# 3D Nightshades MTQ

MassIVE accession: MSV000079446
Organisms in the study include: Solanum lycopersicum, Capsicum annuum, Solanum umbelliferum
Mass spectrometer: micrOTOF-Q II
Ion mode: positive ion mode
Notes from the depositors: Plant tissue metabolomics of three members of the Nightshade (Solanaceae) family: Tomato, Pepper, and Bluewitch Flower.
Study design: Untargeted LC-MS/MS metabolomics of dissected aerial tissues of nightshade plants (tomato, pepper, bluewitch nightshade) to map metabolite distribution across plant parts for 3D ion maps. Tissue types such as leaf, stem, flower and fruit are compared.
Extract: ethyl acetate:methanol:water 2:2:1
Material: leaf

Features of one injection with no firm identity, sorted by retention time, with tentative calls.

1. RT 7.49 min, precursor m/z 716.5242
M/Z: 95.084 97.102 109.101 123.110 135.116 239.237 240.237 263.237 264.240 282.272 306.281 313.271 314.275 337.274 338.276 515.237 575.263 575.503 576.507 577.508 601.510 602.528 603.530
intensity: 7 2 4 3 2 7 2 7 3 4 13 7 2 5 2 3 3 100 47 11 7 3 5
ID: Tentatively the lipid PE 34:2 (C39H74NO8P, [M+H]+).
Peak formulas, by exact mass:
- 95.084 C7H11+
- 239.237 C16H31O+
- 263.237 C18H31O+
- 306.281 C20H36NO+
- 313.271 C19H37O3+
- 337.274 C21H37O3+
- 575.503 C37H67O4+

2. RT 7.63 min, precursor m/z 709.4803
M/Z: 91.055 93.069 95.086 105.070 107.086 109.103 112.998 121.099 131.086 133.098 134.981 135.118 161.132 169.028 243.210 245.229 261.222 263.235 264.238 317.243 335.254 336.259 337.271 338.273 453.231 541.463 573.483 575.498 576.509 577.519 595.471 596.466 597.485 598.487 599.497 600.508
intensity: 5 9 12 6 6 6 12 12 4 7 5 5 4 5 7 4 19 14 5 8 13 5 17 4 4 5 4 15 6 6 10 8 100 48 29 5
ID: Likely CCC=CCC=CCC=CCCCCCCCC(=O)OC(COC(=O)CCCCCCCC=CCC=CCCCCC)COP(=O)(O)OC or a close isomer (C40H69O8P, [M+H]+).
Peak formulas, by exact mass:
- 91.055 C7H7+
- 93.069 C7H9+
- 95.086 C7H11+
- 105.070 C8H9+
- 107.086 C8H11+
- 112.998 CH6O4P+
- 121.099 C9H13+
- 131.086 C10H11+
- 135.118 C10H15+
- 243.210 C18H27+
- 261.222 C18H29O+
- 263.235 C18H31O+
- 317.243 C21H33O2+
- 335.254 C21H35O3+
- 337.271 C21H37O3+
- 541.463 C36H61O3+
- 577.519 C37H69O4+
- 597.485 C39H65O4+
Possible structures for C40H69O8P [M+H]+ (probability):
- CCC=CCC=CCC=CCCCCCCCC(=O)OC(COC(=O)CCCCCCCC=CCC=CCCCCC)COP(=O)(O)OC: 34%
- CCC=CCC=CCC=CCC=CCCCCCCCCC(=O)OC(COC(=O)CCCCCCCC=CCCCC)COP(=O)(O)OC: 4%
- other: 62%

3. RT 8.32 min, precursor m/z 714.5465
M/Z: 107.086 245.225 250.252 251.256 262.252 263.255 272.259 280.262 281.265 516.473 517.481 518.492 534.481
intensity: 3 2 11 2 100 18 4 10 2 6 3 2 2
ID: Tentatively the lipid HexCer 34:2;O3 (C40H75NO9, [M+H]+).
Peak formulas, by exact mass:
- 250.252 C17H32N+
- 262.252 C18H32N+
- 280.262 C18H34NO+
- 516.473 C34H62NO2+

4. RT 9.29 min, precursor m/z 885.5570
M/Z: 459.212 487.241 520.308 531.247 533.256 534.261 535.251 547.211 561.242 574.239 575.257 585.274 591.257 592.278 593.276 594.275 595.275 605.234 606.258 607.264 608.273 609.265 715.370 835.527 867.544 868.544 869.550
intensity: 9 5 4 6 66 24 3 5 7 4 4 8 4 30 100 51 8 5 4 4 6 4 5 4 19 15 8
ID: Best ion formula, uncertain: C55H73N4O6+. This spectrum alone may not be enough to confirm it.
Peak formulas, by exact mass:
- 520.308 C32H42NO5+
- 547.211 C35H31O6+
- 592.278 C36H38N3O5+
- 593.276 C35H37N4O5+
- 605.234 C35H33N4O6+
- 608.273 C36H38N3O6+
- 715.370 C45H51N2O6+
- 867.544 C55H71N4O5+

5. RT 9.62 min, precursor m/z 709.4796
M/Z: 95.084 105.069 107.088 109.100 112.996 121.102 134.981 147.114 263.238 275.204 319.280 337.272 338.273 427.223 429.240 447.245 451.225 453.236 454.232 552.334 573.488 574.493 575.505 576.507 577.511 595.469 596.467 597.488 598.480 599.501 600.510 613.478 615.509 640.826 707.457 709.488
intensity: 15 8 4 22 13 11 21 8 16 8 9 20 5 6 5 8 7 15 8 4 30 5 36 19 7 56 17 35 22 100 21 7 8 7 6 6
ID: Tentatively CCCCCC=CCC=CCCCCCCCC(=O)OC(COC(=O)CCCCCCCCCCCCCCC)COP(=O)(O)OC or a related isomer (C38H71O8P, [M+Na]+). A better scan would help confirm this.
Peak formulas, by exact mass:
- 121.102 C9H13+
- 134.981 CH5NaO4P+
- 263.238 C18H31O+
- 319.280 C18H39O4+
- 453.236 C22H39NaO6P+
- 599.501 C37H68NaO4+
Possible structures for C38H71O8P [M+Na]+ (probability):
- CCCCCC=CCC=CCCCCCCCC(=O)OC(COC(=O)CCCCCCCCCCCCCCC)COP(=O)(O)OC: 20%
- other: 80%
